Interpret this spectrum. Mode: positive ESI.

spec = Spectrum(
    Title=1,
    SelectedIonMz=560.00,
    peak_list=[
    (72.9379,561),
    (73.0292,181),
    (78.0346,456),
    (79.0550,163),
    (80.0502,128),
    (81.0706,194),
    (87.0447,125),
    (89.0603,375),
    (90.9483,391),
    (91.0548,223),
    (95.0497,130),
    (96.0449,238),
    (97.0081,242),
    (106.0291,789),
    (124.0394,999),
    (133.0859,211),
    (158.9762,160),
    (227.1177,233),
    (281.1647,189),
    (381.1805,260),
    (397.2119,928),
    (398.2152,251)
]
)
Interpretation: Likely inorganic or metal-containing ion. A better scan would help confirm this. Estimated probability 0.78. It comes off at 20.5 min.

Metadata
Acquired on: Q Exactive
Sample metadata: material: sewage sludge
Title: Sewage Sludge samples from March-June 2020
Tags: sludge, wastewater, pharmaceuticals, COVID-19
